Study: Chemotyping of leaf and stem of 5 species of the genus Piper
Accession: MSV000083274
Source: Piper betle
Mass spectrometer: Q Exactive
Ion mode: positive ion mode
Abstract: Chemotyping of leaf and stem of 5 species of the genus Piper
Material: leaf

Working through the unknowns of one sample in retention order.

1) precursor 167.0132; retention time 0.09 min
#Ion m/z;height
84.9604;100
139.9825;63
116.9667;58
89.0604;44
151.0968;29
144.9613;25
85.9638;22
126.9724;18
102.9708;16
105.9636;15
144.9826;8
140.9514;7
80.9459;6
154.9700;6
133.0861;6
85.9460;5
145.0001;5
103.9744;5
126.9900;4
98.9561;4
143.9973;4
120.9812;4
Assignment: Likely inorganic or metal-containing ion.

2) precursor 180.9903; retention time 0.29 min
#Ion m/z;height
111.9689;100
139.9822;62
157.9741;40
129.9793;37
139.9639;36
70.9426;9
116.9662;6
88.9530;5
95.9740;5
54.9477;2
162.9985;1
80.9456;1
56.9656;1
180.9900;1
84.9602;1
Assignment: Likely inorganic or metal-containing ion.

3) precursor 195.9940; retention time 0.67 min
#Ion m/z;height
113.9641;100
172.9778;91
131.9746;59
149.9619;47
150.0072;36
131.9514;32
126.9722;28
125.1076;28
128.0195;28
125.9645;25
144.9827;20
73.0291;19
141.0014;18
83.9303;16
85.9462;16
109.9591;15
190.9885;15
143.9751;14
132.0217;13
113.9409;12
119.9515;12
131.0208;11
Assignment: Likely inorganic or metal-containing ion.

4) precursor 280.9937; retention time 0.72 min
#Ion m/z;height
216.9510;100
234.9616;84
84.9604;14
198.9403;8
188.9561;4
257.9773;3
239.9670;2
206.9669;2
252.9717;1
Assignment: Likely inorganic or metal-containing ion.

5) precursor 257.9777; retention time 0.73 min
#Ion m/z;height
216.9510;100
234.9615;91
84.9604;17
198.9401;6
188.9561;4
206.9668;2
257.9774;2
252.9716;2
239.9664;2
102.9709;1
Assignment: Likely inorganic or metal-containing ion.

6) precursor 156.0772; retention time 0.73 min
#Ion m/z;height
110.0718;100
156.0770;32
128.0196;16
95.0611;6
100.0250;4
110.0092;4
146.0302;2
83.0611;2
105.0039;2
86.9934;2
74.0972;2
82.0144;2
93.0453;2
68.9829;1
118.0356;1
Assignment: Tentatively histidine, NC(Cc1c[nH]cn1)C(=O)O (C6H9N3O2, [M+H]+). Likely class: Carboxylic acids and derivatives.
Possible structures for C6H9N3O2 [M+H]+ (probability): histidine, NC(Cc1c[nH]cn1)C(=O)O: 62%; something else: 38%
Peak assignments: 95.0611 = C5H7N2+; 110.0718 = C5H8N3+; 156.0770 = C6H10N3O2+ (precursor)

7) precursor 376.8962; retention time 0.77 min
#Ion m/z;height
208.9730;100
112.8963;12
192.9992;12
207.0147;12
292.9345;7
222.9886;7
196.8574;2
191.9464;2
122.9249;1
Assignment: Likely inorganic or metal-containing ion.

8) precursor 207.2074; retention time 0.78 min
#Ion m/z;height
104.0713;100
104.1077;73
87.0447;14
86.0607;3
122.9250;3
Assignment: The ion at 104.1077 would be the monomer if this is a proton-bound dimer.

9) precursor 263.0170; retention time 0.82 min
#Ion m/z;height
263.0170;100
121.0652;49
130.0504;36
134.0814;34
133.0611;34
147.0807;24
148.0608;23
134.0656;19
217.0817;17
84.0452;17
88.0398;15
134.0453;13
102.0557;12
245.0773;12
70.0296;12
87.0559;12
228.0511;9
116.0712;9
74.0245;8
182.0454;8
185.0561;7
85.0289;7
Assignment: Low-mass fragments fit 130.0504 C5H8NO3+, 88.0398 C3H6NO2+, 87.0559 C3H7N2O+, 85.0289 C4H5O2+.

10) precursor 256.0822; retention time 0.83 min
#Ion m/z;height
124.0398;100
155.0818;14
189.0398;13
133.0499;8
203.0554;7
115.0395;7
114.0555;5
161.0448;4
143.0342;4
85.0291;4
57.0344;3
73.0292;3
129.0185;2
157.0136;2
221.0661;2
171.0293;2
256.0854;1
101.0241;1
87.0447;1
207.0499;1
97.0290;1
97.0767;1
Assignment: Tentatively ribosylnicotinic acid, O=C([O-])c1ccc[n+](C2OC(CO)C(O)C2O)c1 (C11H13NO6, [M+H]+).
Possible structures for C11H13NO6 [M+H]+ (probability): ribosylnicotinic acid, O=C([O-])c1ccc[n+](C2OC(CO)C(O)C2O)c1: 67%; O=C([O-])c1ccc[n+](C2OCC(O)C(O)C2O)c1: 6%; something else: 27%
Peak assignments: 114.0555 = C5H8NO2+; 115.0395 = C5H7O3+; 124.0398 = C6H6NO2+; 133.0499 = C5H9O4+; 161.0448 = C6H9O5+; 189.0398 = C7H9O6+; 203.0554 = C8H11O6+

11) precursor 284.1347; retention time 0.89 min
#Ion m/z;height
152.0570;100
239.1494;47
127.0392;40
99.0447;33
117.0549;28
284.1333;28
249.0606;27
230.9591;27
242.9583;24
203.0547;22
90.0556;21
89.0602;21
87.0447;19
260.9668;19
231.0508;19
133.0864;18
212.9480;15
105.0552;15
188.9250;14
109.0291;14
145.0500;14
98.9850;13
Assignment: Low-mass fragments fit 133.0864 C6H13O3+, 117.0549 C5H9O3+, 105.0552 C4H9O3+, 90.0556 C3H8NO2+, 89.0602 C4H9O2+. Often a marker: 133.0864 (polyethylene glycol unit), 89.0602 (polyethylene glycol unit); isomers are possible.

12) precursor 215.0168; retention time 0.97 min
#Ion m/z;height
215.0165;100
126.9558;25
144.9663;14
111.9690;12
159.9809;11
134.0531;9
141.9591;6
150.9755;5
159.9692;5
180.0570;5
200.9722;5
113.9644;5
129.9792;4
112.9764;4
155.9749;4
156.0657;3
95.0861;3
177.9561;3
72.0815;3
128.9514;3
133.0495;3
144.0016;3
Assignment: The ion is C6H8NaO7+. This ion alone may not settle the call.

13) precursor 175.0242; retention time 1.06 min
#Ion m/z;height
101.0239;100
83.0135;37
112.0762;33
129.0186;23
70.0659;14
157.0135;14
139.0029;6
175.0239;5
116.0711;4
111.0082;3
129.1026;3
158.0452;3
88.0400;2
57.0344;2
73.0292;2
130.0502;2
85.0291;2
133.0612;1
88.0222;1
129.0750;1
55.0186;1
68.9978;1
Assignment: Precursor loses H2O to 157.0135, CH2O2 to 129.0186, C2H2O3 to 101.0239. Low-mass fragments fit 157.0135 C6H5O5+, 129.0186 C5H5O4+, 101.0239 C4H5O3+.

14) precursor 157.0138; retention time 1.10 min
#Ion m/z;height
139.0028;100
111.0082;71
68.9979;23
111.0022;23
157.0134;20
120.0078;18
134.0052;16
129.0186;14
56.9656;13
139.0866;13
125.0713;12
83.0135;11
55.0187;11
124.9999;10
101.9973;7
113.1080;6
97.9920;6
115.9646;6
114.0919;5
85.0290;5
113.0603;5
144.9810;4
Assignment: Ion C6H5O5+, likely [M+H]+ of C6H4O5; structure open.
Possible structures for C6H4O5 [M+H]+ (probability): 2-hydroxy-6-oxopyran-4-carboxylic acid, O=C(O)c1cc(O)oc(=O)c1: 10%; something else: 90%
Peak assignments: 55.0187 = C3H3O+; 68.9979 = C3HO2+; 83.0135 = C4H3O2+; 85.0290 = C4H5O2+; 111.0082 = C5H3O3+; 129.0186 = C5H5O4+; 157.0134 = C6H5O5+ (precursor)

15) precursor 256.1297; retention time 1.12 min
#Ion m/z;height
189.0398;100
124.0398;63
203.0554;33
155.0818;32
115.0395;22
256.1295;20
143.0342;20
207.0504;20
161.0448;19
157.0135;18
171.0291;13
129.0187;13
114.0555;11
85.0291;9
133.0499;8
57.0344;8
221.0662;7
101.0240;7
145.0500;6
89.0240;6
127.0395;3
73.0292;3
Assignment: Low-mass fragments fit 155.0818 C7H11N2O2+, 145.0500 C6H9O4+, 143.0342 C6H7O4+, 133.0499 C5H9O4+, 129.0187 C5H5O4+, 124.0398 C6H6NO2+, 115.0395 C5H7O3+, 114.0555 C5H8NO2+, 101.0240 C4H5O3+.

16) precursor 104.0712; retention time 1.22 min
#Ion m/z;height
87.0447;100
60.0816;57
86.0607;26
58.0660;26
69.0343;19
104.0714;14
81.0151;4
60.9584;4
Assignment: Tentatively gamma-Aminobutyric acid, NCCCC(=O)O (C4H9NO2, [M+H]+).
Possible structures for C4H9NO2 [M+H]+ (probability): gamma-Aminobutyric acid, NCCCC(=O)O: 58%; 3-Aminobutanoic acid, CC(N)CC(=O)O: 4%; something else: 38%
Peak assignments: 58.0660 = C3H8N+; 60.0816 = C3H10N+; 69.0343 = C4H5O+; 86.0607 = C4H8NO+; 87.0447 = C4H7O2+; 104.0714 = C4H10NO2+ (precursor)

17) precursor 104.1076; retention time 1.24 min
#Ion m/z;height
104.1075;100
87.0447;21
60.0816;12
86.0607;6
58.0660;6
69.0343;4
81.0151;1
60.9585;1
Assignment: The ion is C5H14NO+.

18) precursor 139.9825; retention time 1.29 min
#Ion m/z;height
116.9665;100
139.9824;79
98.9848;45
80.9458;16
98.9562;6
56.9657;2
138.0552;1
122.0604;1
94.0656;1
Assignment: Likely inorganic or metal-containing ion.

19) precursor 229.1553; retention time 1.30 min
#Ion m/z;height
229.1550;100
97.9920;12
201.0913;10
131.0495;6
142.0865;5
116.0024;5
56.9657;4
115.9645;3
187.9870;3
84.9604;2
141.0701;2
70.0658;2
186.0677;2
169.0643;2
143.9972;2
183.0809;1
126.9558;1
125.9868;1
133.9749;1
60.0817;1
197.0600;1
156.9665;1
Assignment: Ion formula probably C11H21N2O3+. The call may need more than this one scan.

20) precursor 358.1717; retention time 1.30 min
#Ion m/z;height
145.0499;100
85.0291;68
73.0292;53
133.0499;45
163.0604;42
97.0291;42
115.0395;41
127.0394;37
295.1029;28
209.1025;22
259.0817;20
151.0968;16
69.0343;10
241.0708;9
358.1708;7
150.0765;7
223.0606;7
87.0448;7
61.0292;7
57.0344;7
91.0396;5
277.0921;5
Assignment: [M+NH4]+ of C13H24O10; a weak lead is Gaultherioside, CCOC1OC(COC2OCC(O)C(O)C2O)C(O)C(O)C1O or something close to it. Likely class: Organooxygen compounds.
Possible structures for C13H24O10 [M+NH4]+ (probability): Gaultherioside, CCOC1OC(COC2OCC(O)C(O)C2O)C(O)C(O)C1O: 56%; CCOC1OCC(O)C(O)C1OC1OC(CO)C(O)C(O)C1O: 4%; something else: 40%
Peak assignments: 57.0344 = C3H5O+; 61.0292 = C2H5O2+; 69.0343 = C4H5O+; 73.0292 = C3H5O2+; 85.0291 = C4H5O2+; 87.0448 = C4H7O2+; 91.0396 = C3H7O3+; 97.0291 = C5H5O2+; 115.0395 = C5H7O3+; 127.0394 = C6H7O3+; 133.0499 = C5H9O4+; 145.0499 = C6H9O4+; 150.0765 = C5H12NO4+; 151.0968 = C6H15O4+; 163.0604 = C6H11O5+; 209.1025 = C8H17O6+; 241.0708 = C11H13O6+; 259.0817 = C11H15O7+; 277.0921 = C11H17O8+; 295.1029 = C11H19O9+; 358.1708 = C13H28NO10+ (precursor)

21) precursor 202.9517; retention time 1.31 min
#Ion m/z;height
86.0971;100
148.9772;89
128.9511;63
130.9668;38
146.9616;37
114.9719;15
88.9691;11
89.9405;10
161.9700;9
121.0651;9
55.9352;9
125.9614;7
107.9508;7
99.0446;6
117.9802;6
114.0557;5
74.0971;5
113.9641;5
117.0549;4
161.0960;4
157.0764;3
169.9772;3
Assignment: Likely inorganic or metal-containing ion.

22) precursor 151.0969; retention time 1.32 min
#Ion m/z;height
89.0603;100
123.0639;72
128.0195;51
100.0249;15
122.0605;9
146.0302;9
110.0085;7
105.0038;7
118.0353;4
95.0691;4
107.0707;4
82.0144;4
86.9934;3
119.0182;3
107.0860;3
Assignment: Likely Triethylene glycol, OCCOCCOCCO (C6H14O4, [M+H]+).
